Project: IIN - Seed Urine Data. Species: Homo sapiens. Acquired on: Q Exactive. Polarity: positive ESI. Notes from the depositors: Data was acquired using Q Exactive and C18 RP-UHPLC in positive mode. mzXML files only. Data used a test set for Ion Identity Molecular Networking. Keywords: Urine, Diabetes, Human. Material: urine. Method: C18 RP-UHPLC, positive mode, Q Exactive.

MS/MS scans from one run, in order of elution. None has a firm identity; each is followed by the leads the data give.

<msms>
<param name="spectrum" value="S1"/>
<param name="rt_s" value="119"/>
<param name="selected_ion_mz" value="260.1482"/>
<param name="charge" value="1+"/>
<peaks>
<peak mz="61.0400" I="10000"/>
<peak mz="86.0965" I="6455" annotation="C5H12N+"/>
<peak mz="93.0697" I="3542" annotation="C7H9+"/>
<peak mz="119.0857" I="3650" annotation="C9H11+"/>
<peak mz="120.0807" I="8164" annotation="C8H10N+"/>
<peak mz="161.0964" I="5796" annotation="C11H13O+"/>
<peak mz="179.1066" I="3596" annotation="C11H15O2+"/>
<peak mz="181.0857" I="3591" annotation="C10H13O3+"/>
<peak mz="189.0909" I="4663" annotation="C12H13O2+"/>
<peak mz="242.1380" I="4927" annotation="C12H20NO4+"/>
</peaks>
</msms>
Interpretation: Best ion formula, uncertain: C12H22NO5+. This scan alone may not settle the call. Estimated probability 0.79.

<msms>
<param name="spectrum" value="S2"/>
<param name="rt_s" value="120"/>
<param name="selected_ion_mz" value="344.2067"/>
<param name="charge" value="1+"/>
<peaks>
<peak mz="55.0547" I="1709" annotation="C4H7+"/>
<peak mz="70.0654" I="1672" annotation="C4H8N+"/>
<peak mz="72.0810" I="1560" annotation="C4H10N+"/>
<peak mz="85.0284" I="3708" annotation="C4H5O2+"/>
<peak mz="86.0964" I="2362" annotation="C5H12N+"/>
<peak mz="116.0705" I="10000" annotation="C5H10NO2+"/>
<peak mz="169.0858" I="3850" annotation="C9H13O3+"/>
<peak mz="198.0214" I="1223"/>
<peak mz="201.1233" I="2485"/>
<peak mz="344.2068" I="6260" annotation="C17H30NO6+ (precursor)"/>
</peaks>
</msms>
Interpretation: A weak lead: CAR 10:2;O2, C17H29NO6, [M+H]+. Estimated probability 0.51.

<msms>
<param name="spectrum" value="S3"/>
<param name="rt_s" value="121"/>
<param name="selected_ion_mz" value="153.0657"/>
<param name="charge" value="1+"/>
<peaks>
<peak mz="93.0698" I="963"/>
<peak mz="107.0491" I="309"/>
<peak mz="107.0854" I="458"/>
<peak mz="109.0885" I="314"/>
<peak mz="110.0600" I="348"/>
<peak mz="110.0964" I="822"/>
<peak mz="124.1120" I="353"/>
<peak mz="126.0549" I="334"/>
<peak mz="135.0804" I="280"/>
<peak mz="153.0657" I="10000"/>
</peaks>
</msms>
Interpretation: Composition C7H9N2O2+; not identified further.

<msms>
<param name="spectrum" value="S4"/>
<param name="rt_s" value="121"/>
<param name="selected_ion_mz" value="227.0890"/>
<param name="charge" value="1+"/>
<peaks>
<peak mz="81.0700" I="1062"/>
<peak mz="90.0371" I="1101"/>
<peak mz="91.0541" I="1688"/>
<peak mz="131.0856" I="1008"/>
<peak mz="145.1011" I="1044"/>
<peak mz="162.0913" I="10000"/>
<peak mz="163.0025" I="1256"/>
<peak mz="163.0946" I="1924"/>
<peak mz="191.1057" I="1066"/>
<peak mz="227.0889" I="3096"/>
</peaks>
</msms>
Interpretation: Best ion formula, uncertain: C9H16NaO5+. The call may need more than this one scan. Much of the strong signal is not assigned to this ion.

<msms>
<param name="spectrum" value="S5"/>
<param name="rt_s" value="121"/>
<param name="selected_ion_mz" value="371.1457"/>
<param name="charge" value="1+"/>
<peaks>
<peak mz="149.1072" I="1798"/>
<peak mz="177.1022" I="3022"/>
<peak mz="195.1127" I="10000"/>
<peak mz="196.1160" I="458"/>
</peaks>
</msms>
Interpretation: Formula candidates: C17H19N6O4+, score 0.47. By mass alone: 149.1072 C9H13N2+.

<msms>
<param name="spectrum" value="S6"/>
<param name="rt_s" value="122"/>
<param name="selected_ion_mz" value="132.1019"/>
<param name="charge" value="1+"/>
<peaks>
<peak mz="56.9652" I="885"/>
<peak mz="61.0400" I="1212"/>
<peak mz="68.0077" I="889"/>
<peak mz="69.0338" I="1155" annotation="C4H5O+"/>
<peak mz="77.0129" I="3887"/>
<peak mz="86.0181" I="1730"/>
<peak mz="86.0964" I="10000" annotation="C5H12N+"/>
<peak mz="90.0549" I="1449" annotation="C3H8NO2+"/>
<peak mz="97.0284" I="1663"/>
<peak mz="114.0549" I="961"/>
</peaks>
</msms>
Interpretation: Likely formula C6H13NO2 ([M+H]+, ion C6H14NO2+). This scan alone may not settle the call. Estimated probability 0.75.

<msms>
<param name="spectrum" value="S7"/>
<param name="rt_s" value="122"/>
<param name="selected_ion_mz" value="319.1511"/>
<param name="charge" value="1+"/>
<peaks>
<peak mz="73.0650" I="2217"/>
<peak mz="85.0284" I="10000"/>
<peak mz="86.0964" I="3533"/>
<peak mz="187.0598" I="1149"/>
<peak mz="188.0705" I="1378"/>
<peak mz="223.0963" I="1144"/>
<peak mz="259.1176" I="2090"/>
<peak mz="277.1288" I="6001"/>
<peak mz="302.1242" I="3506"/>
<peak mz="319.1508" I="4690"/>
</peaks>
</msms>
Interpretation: Formula candidates: C14H27N2O2S2+, score 0.12. Neutral losses: NH3 to 302.1242. By mass alone: 86.0964 C5H12N+, 85.0284 C4H5O2+, 73.0650 C4H9O+. Possible markers: 86.0964 (leucine or isoleucine immonium).

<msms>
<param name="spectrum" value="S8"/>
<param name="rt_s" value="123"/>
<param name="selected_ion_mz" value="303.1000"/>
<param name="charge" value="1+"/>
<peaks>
<peak mz="84.0444" I="1588" annotation="C4H6NO+"/>
<peak mz="85.0284" I="3450" annotation="C4H5O2+"/>
<peak mz="88.0393" I="1471" annotation="C3H6NO2+"/>
<peak mz="95.0854" I="1569" annotation="C7H11+"/>
<peak mz="130.0499" I="2399" annotation="C5H8NO3+"/>
<peak mz="172.0426" I="10000" annotation="C7H10NO2S+"/>
<peak mz="197.0741" I="3479" annotation="C9H13N2OS+"/>
<peak mz="215.0849" I="5186" annotation="C9H15N2O2S+"/>
<peak mz="257.0951" I="2551" annotation="C11H17N2O3S+"/>
<peak mz="261.0901" I="3286" annotation="C10H17N2O4S+"/>
</peaks>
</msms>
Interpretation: Likely formula C12H18N2O5S ([M+H]+, ion C12H19N2O5S+). Estimated probability 0.88.

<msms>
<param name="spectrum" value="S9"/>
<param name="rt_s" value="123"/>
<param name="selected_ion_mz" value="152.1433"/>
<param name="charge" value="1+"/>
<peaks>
<peak mz="81.0699" I="125" annotation="C6H9+"/>
<peak mz="93.0698" I="894" annotation="C7H9+"/>
<peak mz="98.0236" I="175"/>
<peak mz="107.0854" I="273" annotation="C8H11+"/>
<peak mz="109.0885" I="481"/>
<peak mz="110.0598" I="108"/>
<peak mz="110.0963" I="1331" annotation="C7H12N+"/>
<peak mz="124.1119" I="655" annotation="C8H14N+"/>
<peak mz="135.1166" I="283" annotation="C10H15+"/>
<peak mz="152.1432" I="10000" annotation="C10H18N+ (precursor)"/>
</peaks>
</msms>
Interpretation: Likely formula C10H17N ([M+H]+, ion C10H18N+). Estimated probability 0.80.

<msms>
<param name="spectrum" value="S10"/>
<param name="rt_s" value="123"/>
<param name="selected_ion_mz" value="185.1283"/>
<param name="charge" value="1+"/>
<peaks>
<peak mz="84.9597" I="1744"/>
<peak mz="93.0698" I="744" annotation="C7H9+"/>
<peak mz="98.0600" I="822" annotation="C5H8NO+"/>
<peak mz="107.0854" I="1042" annotation="C8H11+"/>
<peak mz="125.1072" I="2598" annotation="C7H13N2+"/>
<peak mz="126.0912" I="10000" annotation="C7H12NO+"/>
<peak mz="135.0076" I="781"/>
<peak mz="143.1177" I="1279" annotation="C7H15N2O+"/>
<peak mz="163.0025" I="1087"/>
<peak mz="185.1284" I="1735" annotation="C9H17N2O2+ (precursor)"/>
</peaks>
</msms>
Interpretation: Likely formula C9H16N2O2 ([M+H]+, ion C9H17N2O2+). Estimated probability 0.78.
Ranked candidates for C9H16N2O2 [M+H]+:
- N-[3-(2-oxopyrrolidin-1-yl)propyl]acetamide, CC(=O)NCCCN1CCCC1=O (0.41)
- not listed (0.59)

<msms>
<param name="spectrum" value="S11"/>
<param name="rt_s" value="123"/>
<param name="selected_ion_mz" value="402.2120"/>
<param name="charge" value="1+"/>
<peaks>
<peak mz="86.0965" I="4148" annotation="C5H12N+"/>
<peak mz="116.0704" I="1635" annotation="C5H10NO2+"/>
<peak mz="123.1167" I="3542" annotation="C9H15+"/>
<peak mz="145.0496" I="2274" annotation="C6H9O4+"/>
<peak mz="149.0597" I="3762" annotation="C9H9O2+"/>
<peak mz="165.0545" I="1663" annotation="C9H9O3+"/>
<peak mz="202.1071" I="10000" annotation="C9H16NO4+"/>
<peak mz="209.0809" I="4597" annotation="C11H13O4+"/>
<peak mz="225.1095" I="4019"/>
<peak mz="402.2120" I="3970" annotation="C19H32NO8+ (precursor)"/>
</peaks>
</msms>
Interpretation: Likely formula C19H31NO8 ([M+H]+, ion C19H32NO8+). Class: Carboxylic acids and derivatives. This scan alone may not settle the call. Estimated probability 0.90.
Ranked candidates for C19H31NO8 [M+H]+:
- CC1(C)CC(OC(=O)CCC(=O)O)CC(C)(C)N1CCOC(=O)CCC(=O)O (in silico) (0.18)
- not listed (0.82)

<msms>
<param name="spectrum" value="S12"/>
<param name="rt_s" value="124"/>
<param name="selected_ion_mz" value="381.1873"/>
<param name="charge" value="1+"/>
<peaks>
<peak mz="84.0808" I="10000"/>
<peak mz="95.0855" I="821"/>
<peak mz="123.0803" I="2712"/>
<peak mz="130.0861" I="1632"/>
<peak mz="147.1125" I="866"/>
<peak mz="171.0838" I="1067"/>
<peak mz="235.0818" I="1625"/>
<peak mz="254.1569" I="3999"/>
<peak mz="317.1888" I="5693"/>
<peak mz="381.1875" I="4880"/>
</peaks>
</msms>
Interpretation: Formula candidates: C16H33N2O4S2+, score 0.55. If right, neutral C16H32N2O4S2, [M+H]+. Under C16H33N2O4S2+: peaks explained: 317.1888 C15H29N2O3S+, 254.1569 C14H24NOS+, 235.0818 C10H19O2S2+, 171.0838 C9H15OS+, 147.1125 C6H15N2O2+, 130.0861 C6H12NO2+, 123.0803 C8H11O+, 95.0855 C7H11+, 84.0808 C5H10N+.

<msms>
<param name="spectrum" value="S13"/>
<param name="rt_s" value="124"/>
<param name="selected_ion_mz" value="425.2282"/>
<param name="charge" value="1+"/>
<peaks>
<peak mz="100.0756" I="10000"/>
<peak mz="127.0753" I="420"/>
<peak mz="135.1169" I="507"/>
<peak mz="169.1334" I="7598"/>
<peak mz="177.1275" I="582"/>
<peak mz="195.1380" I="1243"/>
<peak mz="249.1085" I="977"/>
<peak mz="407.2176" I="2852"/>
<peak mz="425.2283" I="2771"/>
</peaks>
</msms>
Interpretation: Formula candidates: C21H33N2O7+, score 0.86. If right, neutral C21H32N2O7, [M+H]+. Under C21H33N2O7+: fragment formulas: 407.2176 C21H31N2O6+, 249.1085 C9H17N2O6+, 195.1380 C12H19O2+, 177.1275 C12H17O+, 169.1334 C9H17N2O+, 135.1169 C10H15+, 127.0753 C7H11O2+, 100.0756 C5H10NO+. Neutral losses: H2O to 407.2176.

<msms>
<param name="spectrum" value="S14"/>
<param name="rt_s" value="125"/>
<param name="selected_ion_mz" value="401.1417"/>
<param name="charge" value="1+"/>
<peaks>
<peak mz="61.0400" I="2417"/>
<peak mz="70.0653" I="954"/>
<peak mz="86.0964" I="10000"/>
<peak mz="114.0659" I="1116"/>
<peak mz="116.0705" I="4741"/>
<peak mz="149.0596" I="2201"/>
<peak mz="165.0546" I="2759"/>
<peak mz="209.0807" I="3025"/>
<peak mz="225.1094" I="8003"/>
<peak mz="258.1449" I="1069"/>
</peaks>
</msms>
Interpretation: Formula candidates: C14H21N6O8+, score 0.36. Neutral losses: C6H8O6 to 225.1094. By mass alone: 116.0705 C5H10NO2+, 114.0659 C4H8N3O+, 86.0964 C5H12N+, 70.0653 C4H8N+. Possible markers: 86.0964 (leucine or isoleucine immonium).

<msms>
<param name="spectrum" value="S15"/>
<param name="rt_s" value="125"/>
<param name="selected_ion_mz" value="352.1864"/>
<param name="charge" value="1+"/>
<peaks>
<peak mz="72.0810" I="2465" annotation="C4H10N+"/>
<peak mz="81.0700" I="3198" annotation="C6H9+"/>
<peak mz="95.0854" I="1044" annotation="C7H11+"/>
<peak mz="123.0804" I="1508" annotation="C8H11O+"/>
<peak mz="141.0910" I="10000" annotation="C8H13O2+"/>
<peak mz="159.1127" I="1180" annotation="C7H15N2O2+"/>
<peak mz="166.0861" I="1313" annotation="C9H12NO2+"/>
<peak mz="183.0468" I="1108"/>
<peak mz="187.1076" I="923" annotation="C8H15N2O3+"/>
<peak mz="253.1184" I="974" annotation="C12H17N2O4+"/>
</peaks>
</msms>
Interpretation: Tentatively Val-Ser-Phe, CC(C)C(N)C(=O)NC(CO)C(=O)NC(Cc1ccccc1)C(=O)O or a related isomer (C17H25N3O5, [M+H]+). Estimated probability 0.50.
Ranked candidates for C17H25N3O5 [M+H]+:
- Val-Ser-Phe, CC(C)C(N)C(=O)NC(CO)C(=O)NC(Cc1ccccc1)C(=O)O (0.24)
- not listed (0.76)

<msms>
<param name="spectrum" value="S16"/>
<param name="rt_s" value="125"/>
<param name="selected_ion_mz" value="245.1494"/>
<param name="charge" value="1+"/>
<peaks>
<peak mz="81.0699" I="1907" annotation="C6H9+"/>
<peak mz="84.0444" I="2388" annotation="C4H6NO+"/>
<peak mz="96.0443" I="1967" annotation="C5H6NO+"/>
<peak mz="103.0542" I="1597" annotation="C8H7+"/>
<peak mz="129.0657" I="3245" annotation="C5H9N2O2+"/>
<peak mz="130.0498" I="10000" annotation="C5H8NO3+"/>
<peak mz="147.0762" I="3250" annotation="C5H11N2O3+"/>
<peak mz="157.0760" I="6572" annotation="C10H9N2+"/>
<peak mz="158.0601" I="2279"/>
<peak mz="163.0025" I="2534"/>
</peaks>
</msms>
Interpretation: [M+H]+ of C11H20N2O4; best candidate, uncertain: isocaproylglutamine, CC(C)CCC(=O)NC(CCC(N)=O)C(=O)O. Estimated probability 0.62.
Ranked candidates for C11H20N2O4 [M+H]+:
- isocaproylglutamine, CC(C)CCC(=O)NC(CCC(N)=O)C(=O)O (0.62)
- hexanoylglutamine, CCCCCC(=O)NC(CCC(N)=O)C(=O)O (0.17)
- not listed (0.21)

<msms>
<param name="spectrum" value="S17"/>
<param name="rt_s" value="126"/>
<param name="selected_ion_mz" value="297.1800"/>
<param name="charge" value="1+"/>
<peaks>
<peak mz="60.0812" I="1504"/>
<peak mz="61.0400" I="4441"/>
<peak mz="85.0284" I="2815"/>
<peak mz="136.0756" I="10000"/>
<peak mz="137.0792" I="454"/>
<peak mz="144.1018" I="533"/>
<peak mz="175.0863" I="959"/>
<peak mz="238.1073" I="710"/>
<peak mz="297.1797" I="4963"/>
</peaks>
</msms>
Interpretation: Formula candidates: C15H25N2O4+, score 0.39. By mass alone: 144.1018 C7H14NO2+, 136.0756 C8H10NO+, 85.0284 C4H5O2+, 60.0812 C3H10N+. Possible markers: 136.0756 (tyrosine immonium), 85.0284 (the acylcarnitine marker).

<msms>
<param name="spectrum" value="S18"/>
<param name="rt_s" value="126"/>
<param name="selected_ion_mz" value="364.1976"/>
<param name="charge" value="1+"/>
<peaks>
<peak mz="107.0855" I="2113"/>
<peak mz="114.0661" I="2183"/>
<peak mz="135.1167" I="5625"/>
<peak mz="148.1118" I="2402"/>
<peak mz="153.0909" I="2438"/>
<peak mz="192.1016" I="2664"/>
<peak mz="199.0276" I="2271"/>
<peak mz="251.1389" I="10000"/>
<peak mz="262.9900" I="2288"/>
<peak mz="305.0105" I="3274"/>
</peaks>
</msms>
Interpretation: Best ion formula, uncertain: C16H30NO8+. This scan alone may not settle the call.

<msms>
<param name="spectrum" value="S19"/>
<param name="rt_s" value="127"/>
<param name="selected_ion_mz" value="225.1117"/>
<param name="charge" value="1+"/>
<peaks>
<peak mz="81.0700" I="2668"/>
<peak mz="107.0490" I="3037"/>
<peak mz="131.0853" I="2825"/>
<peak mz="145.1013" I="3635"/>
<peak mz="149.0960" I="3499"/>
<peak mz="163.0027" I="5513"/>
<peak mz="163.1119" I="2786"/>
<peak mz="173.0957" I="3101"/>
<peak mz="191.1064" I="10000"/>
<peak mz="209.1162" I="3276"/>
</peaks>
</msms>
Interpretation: By mass alone: 163.1119 C11H15O+, 149.0960 C10H13O+, 145.1013 C11H13+, 131.0853 C10H11+, 107.0490 C7H7O+, 81.0700 C6H9+.

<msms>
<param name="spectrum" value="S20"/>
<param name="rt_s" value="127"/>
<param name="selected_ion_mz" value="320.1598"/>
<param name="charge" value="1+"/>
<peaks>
<peak mz="70.0654" I="10000" annotation="C4H8N+"/>
<peak mz="72.0809" I="1026" annotation="C4H10N+"/>
<peak mz="86.0964" I="1340" annotation="C5H12N+"/>
<peak mz="110.0713" I="712" annotation="C5H8N3+"/>
<peak mz="120.0806" I="1647" annotation="C8H10N+"/>
<peak mz="122.0270" I="793"/>
<peak mz="217.1333" I="2563" annotation="C13H17N2O+"/>
<peak mz="223.1087" I="1075"/>
<peak mz="245.1279" I="773" annotation="C14H17N2O2+"/>
<peak mz="320.1597" I="924" annotation="C16H22N3O4+ (precursor)"/>
</peaks>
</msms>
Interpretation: [M+H]+ of C16H21N3O4; probably Pro-Phe-Gly, O=C(O)CNC(=O)C(Cc1ccccc1)NC(=O)C1CCCN1 or a near isomer. Class: Polypeptides. Estimated probability 0.75.
Ranked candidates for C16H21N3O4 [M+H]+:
- Pro-Phe-Gly, O=C(O)CNC(=O)C(Cc1ccccc1)NC(=O)C1CCCN1 (0.75)
- not listed (0.25)

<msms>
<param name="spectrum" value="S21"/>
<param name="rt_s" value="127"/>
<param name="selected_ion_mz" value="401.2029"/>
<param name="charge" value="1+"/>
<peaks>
<peak mz="61.0400" I="1263"/>
<peak mz="70.0654" I="966" annotation="C4H8N+"/>
<peak mz="86.0965" I="10000" annotation="C5H12N+"/>
<peak mz="114.0662" I="854" annotation="C4H8N3O+"/>
<peak mz="116.0705" I="5737" annotation="C5H10NO2+"/>
<peak mz="149.0597" I="1948" annotation="C9H9O2+"/>
<peak mz="165.0549" I="941" annotation="C9H9O3+"/>
<peak mz="209.0807" I="2415" annotation="C11H13O4+"/>
<peak mz="225.1092" I="1030"/>
<peak mz="258.1444" I="1048" annotation="C11H20N3O4+"/>
</peaks>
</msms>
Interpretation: Likely formula C17H28N4O7 ([M+H]+, ion C17H29N4O7+). Estimated probability 0.85.

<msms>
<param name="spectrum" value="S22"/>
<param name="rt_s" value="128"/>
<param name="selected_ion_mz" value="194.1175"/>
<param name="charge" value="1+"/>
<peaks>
<peak mz="58.0655" I="1414" annotation="C3H8N+"/>
<peak mz="105.0334" I="1044" annotation="C7H5O+"/>
<peak mz="105.0698" I="1088" annotation="C8H9+"/>
<peak mz="108.0442" I="1610" annotation="C6H6NO+"/>
<peak mz="126.0547" I="1685" annotation="C6H8NO2+"/>
<peak mz="133.1010" I="1812" annotation="C10H13+"/>
<peak mz="135.0078" I="1229"/>
<peak mz="135.0439" I="5337" annotation="C8H7O2+"/>
<peak mz="138.0658" I="1411"/>
<peak mz="194.1171" I="10000" annotation="C11H16NO2+ (precursor)"/>
</peaks>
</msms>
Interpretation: Likely formula C11H15NO2 ([M+H]+, ion C11H16NO2+). Estimated probability 0.83.
Ranked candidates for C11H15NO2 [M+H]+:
- 1,3-Benzodioxolylbutanamine, CCC(N)Cc1ccc2c(c1)OCO2 (0.10)
- 2-oxa-4-azatetracyclo[6.3.1.16,10.01,5]tridecan-3-one, O=C1NC2C3CC4CC(C3)CC2(C4)O1 (0.07)
- CNC(C)Cc1cccc(C(=O)O)c1 (in silico) (0.04)
- not listed (0.79)

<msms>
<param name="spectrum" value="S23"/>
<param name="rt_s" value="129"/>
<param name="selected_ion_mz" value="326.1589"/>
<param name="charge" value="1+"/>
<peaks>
<peak mz="85.0284" I="10000" annotation="C4H5O2+"/>
<peak mz="89.0596" I="986" annotation="C4H9O2+"/>
<peak mz="111.0439" I="1311" annotation="C6H7O2+"/>
<peak mz="139.0752" I="710" annotation="C8H11O2+"/>
<peak mz="155.1177" I="598"/>
<peak mz="165.0546" I="2288" annotation="C9H9O3+"/>
<peak mz="183.0651" I="3137" annotation="C9H11O4+"/>
<peak mz="187.0754" I="556"/>
<peak mz="267.0858" I="3726" annotation="C13H15O6+"/>
<peak mz="326.1596" I="2537" annotation="C16H24NO6+ (precursor)"/>
</peaks>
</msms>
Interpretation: Best ion formula, uncertain: C16H24NO6+. Estimated probability 0.79.

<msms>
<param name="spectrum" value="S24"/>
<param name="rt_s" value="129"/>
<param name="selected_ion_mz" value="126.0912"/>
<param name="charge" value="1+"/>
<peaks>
<peak mz="55.0547" I="1072" annotation="C4H7+"/>
<peak mz="80.0496" I="966" annotation="C5H6N+"/>
<peak mz="81.0336" I="923" annotation="C5H5O+"/>
<peak mz="81.0700" I="1669" annotation="C6H9+"/>
<peak mz="84.9597" I="2004"/>
<peak mz="96.0681" I="965"/>
<peak mz="97.0761" I="1591"/>
<peak mz="108.0442" I="2886"/>
<peak mz="109.0647" I="1724" annotation="C7H9O+"/>
<peak mz="126.0912" I="10000" annotation="C7H12NO+ (precursor)"/>
</peaks>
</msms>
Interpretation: Composition C7H12NO+; not identified further. Estimated probability 0.99.

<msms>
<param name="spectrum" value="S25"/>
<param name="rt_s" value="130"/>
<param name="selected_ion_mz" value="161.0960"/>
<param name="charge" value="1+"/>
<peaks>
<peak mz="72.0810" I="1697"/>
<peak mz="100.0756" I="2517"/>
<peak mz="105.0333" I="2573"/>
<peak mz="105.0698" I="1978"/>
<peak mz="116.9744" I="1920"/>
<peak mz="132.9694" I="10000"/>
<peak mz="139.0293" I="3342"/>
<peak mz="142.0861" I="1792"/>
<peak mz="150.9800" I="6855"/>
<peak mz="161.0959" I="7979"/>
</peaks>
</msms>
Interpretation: Best ion formula, uncertain: C11H13O+. Much of the strong signal is not assigned to this ion.

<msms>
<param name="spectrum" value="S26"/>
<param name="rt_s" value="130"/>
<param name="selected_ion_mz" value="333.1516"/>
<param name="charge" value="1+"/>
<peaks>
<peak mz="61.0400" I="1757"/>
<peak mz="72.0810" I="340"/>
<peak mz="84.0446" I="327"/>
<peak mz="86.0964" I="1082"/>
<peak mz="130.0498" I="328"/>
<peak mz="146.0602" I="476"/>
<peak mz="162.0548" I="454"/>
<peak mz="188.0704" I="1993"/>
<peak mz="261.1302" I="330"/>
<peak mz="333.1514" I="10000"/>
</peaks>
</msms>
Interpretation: By mass alone: 130.0498 C5H8NO3+, 86.0964 C5H12N+, 84.0446 C4H6NO+, 72.0810 C4H10N+. Possible markers: 86.0964 (leucine or isoleucine immonium), 84.0446 (glutamate or glutamine fragment).

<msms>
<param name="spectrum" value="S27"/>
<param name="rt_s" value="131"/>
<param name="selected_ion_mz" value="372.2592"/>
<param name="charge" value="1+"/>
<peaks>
<peak mz="87.0440" I="1059" annotation="C4H7O2+"/>
<peak mz="89.0597" I="2461" annotation="C4H9O2+"/>
<peak mz="103.0389" I="10000" annotation="C4H7O3+"/>
<peak mz="103.0753" I="971" annotation="C5H11O2+"/>
<peak mz="133.0859" I="2186" annotation="C6H13O3+"/>
<peak mz="147.0652" I="1442" annotation="C6H11O4+"/>
<peak mz="178.1226" I="1581" annotation="C11H16NO+"/>
<peak mz="197.0785" I="1943"/>
<peak mz="279.1433" I="1002"/>
<peak mz="327.2007" I="1285" annotation="C14H31O8+"/>
</peaks>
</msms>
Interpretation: Likely formula C16H34O8 ([M+NH4]+, ion C16H38NO8+). Estimated probability 0.80.
Ranked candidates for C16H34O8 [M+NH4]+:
- CCOCCOCCOCCOCCOCCOCCOCCO (0.13)
- not listed (0.87)

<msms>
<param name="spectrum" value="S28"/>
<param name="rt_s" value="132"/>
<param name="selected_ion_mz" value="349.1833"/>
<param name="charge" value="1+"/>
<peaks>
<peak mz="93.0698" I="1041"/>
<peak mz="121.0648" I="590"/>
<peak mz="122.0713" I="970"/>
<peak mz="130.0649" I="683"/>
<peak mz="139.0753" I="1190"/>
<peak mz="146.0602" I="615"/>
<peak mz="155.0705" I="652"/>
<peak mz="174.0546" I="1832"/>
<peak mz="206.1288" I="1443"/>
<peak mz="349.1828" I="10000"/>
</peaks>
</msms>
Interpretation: Best ion formula, uncertain: C14H30NaO8+. Another ion of the same compound would help confirm this.

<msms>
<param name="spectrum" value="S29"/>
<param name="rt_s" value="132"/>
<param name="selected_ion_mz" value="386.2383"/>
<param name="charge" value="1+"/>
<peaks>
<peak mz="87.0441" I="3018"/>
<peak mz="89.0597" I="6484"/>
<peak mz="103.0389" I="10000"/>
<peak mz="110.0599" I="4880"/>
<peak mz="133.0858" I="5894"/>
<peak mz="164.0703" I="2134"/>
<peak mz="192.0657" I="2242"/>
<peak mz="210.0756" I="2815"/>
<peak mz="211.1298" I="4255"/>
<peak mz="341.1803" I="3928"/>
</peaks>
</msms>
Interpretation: Likely magnesium adduct ion: MgC18H36NO6+. Estimated probability 0.56.

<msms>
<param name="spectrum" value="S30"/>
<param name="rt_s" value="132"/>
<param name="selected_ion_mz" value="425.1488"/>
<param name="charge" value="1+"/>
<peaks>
<peak mz="75.0442" I="2922" annotation="C3H7O2+"/>
<peak mz="94.0650" I="1860" annotation="C6H8N+"/>
<peak mz="108.0443" I="3298" annotation="C6H6NO+"/>
<peak mz="124.0868" I="3298" annotation="C6H10N3+"/>
<peak mz="156.0113" I="2214" annotation="C6H6NO2S+"/>
<peak mz="195.1380" I="1428" annotation="C12H19O2+"/>
<peak mz="204.0436" I="6221"/>
<peak mz="213.1249" I="1643" annotation="C13H15N3+•"/>
<peak mz="238.1074" I="1211" annotation="C12H16NO4+"/>
<peak mz="425.1484" I="10000" annotation="C18H25N4O6S+ (precursor)"/>
</peaks>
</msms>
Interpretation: Likely formula C18H24N4O6S ([M+H]+, ion C18H25N4O6S+). Estimated probability 0.89.
Ranked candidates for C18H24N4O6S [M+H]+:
- Cc1cc(C)nc(NS(=O)(=O)c2ccc(NC3OC(C)C(O)C(O)C3O)cc2)n1 (in silico) (0.21)
- not listed (0.79)
